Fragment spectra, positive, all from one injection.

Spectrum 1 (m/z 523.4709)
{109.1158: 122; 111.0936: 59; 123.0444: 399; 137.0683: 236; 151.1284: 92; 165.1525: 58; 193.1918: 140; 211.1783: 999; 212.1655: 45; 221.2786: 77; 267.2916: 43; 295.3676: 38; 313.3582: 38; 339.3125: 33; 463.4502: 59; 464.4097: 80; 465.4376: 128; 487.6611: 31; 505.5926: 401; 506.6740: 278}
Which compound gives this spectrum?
Ion formula C33H63O4+; adduct and structure open. A better scan would help confirm this. Elutes at 4308 s.

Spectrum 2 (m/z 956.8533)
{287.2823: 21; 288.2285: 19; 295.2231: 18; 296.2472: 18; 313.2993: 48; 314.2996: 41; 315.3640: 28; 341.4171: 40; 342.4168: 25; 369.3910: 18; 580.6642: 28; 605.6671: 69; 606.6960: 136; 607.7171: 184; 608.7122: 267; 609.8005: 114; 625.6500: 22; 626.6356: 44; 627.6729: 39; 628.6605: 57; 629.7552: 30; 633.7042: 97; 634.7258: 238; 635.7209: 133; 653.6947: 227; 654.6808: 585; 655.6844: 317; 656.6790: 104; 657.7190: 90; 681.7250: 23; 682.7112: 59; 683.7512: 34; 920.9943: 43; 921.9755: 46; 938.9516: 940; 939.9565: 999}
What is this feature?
Tentative composition C61H112NO6+. The selected precursor is its M+2 isotope peak. Elutes at 4308 s.

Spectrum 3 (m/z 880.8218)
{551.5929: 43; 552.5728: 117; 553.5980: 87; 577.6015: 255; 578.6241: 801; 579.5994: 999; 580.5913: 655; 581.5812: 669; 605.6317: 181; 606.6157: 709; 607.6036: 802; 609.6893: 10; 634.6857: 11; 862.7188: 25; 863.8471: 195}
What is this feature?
Tentative composition C55H108NO6+. The selected precursor is its M+2 isotope peak. Elutes at 4310 s.

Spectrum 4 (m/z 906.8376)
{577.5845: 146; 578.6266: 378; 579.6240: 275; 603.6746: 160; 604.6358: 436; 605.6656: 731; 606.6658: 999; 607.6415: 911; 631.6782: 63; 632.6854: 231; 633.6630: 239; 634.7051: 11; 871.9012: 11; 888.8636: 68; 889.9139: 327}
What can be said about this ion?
Tentative composition C57H110NO6+. The selected precursor is its M+2 isotope peak. Elutes at 4310 s.

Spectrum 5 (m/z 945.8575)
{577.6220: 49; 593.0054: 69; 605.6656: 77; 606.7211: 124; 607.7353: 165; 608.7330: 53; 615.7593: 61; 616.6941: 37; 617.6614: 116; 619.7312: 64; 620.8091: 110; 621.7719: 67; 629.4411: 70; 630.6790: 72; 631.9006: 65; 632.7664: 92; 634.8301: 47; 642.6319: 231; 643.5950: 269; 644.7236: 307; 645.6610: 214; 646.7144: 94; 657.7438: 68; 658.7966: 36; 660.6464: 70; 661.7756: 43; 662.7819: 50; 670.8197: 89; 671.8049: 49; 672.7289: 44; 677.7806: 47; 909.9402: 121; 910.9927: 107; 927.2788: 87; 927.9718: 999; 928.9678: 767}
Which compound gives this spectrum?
Tentative composition C59H113N2O6+. Another ion of the same compound would help confirm this. Elutes at 4311 s.

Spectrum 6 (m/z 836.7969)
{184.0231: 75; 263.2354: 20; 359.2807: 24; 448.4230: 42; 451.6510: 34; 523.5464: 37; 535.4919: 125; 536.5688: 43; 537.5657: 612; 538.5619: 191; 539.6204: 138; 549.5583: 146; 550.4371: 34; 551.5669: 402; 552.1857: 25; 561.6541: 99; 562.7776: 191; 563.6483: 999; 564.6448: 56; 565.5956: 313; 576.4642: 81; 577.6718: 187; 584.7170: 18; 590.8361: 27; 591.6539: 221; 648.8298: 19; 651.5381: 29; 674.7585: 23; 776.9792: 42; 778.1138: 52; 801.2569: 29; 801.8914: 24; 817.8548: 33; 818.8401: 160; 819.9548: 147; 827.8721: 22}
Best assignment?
Tentative composition C53H104NO5+. The selected precursor is its M+2 isotope peak. Elutes at 4312 s.

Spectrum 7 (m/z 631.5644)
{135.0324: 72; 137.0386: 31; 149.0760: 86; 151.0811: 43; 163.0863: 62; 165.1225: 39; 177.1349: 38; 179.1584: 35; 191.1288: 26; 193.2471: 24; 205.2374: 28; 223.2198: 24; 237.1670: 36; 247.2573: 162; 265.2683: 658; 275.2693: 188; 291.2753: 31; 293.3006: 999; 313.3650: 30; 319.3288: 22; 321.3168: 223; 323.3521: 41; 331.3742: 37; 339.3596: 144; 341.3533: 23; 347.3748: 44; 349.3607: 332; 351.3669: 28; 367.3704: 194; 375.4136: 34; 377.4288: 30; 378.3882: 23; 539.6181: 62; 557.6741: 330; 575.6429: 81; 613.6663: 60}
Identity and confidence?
Ion formula C41H75O4+; adduct and structure open. A better scan would help confirm this. Elutes at 4316 s.

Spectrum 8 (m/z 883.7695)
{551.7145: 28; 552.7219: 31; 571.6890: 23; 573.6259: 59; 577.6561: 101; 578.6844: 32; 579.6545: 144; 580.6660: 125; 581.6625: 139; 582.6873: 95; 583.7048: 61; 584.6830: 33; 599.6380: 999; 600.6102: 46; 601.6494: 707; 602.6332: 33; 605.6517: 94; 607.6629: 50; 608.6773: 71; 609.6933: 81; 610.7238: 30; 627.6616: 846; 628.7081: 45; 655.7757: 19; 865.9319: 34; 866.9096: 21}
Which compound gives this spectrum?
Ion formula C55H104NaO6+; adduct and structure open. A better scan would help confirm this. Elutes at 4318 s.

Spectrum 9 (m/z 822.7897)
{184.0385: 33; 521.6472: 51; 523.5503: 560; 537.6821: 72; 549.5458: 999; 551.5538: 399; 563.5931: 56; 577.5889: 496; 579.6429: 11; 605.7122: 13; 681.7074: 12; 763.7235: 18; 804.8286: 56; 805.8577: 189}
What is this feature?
Tentative composition C52H104NO5+. Elutes at 4324 s.

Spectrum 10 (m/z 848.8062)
{521.6290: 17; 523.6453: 18; 535.7345: 26; 547.7094: 32; 549.5827: 999; 550.3975: 13; 551.5837: 148; 561.5950: 21; 563.6855: 244; 575.6047: 749; 577.6277: 592 C40H81O+; 578.5318: 12; 589.6329: 56; 592.7076: 11; 603.6325: 232; 605.6036: 15; 788.9319: 10; 813.9902: 16; 830.8253: 50; 831.8486: 367}
Which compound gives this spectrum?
Tentative composition C54H106NO5+. Elutes at 4324 s.

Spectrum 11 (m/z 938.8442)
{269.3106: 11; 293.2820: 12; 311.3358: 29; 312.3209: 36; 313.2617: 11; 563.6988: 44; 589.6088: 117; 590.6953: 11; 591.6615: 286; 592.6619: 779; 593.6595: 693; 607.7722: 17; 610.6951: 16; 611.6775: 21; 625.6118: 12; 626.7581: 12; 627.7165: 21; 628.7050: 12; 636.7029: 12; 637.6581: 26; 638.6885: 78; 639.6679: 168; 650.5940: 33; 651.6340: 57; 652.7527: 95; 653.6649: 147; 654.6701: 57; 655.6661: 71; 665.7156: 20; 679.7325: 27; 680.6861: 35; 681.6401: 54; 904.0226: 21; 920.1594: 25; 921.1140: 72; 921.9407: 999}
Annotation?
Tentative composition C61H110NO5+. The selected precursor is its M+2 isotope peak. Elutes at 4325 s.

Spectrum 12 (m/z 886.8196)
{315.2439: 14; 529.5947: 13; 537.5809: 234; 538.5721: 326; 563.6761: 10; 564.6873: 20; 575.6730: 13; 577.6173: 27; 600.5867: 13; 601.5880: 19; 602.7243: 28; 603.6115: 219; 604.5968: 108; 605.6193: 180; 607.6017: 13; 613.6234: 96; 614.6353: 188; 627.6187: 23; 628.6218: 63 C39H82NO4+; 629.6574: 39; 630.6268: 60; 631.6159: 63; 852.9462: 12; 869.1027: 16; 870.8001: 999 C57H106O5+•; 871.4987: 17}
Which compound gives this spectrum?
Likely formula C57H104O5 ([M+NH4]+, ion C57H108NO5+). A better scan would help confirm this. Elutes at 4327 s.

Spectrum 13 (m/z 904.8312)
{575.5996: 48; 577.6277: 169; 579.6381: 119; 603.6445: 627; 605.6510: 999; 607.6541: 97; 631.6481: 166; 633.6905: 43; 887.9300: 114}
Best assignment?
Tentative composition C57H110NO6+. Elutes at 4328 s.

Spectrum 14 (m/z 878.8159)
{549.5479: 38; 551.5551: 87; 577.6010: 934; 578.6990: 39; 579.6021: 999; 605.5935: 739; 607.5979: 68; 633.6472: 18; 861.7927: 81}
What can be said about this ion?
Tentative composition C55H108NO6+. A better scan would help confirm this. Elutes at 4328 s.

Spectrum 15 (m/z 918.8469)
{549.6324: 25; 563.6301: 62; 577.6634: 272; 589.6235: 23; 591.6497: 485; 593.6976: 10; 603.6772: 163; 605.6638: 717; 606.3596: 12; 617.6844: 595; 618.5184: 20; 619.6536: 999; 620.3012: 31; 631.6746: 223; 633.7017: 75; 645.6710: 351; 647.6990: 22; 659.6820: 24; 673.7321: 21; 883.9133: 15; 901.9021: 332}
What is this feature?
Tentative composition C58H112NO6+. Elutes at 4329 s.

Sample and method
Species: Homo sapiens
Acquired on: LTQ Orbitrap Velos
Preparation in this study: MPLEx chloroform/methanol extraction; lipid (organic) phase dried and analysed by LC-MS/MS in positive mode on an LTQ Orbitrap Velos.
Run details: treatment: MERS-CoV delta4b mutant infection; material: Calu-3 2B4 cells; time: 7 hours; method: lipidomics, positive mode
Data set: Human Calu-3 cell lipidome response to an icMERS coronavirus
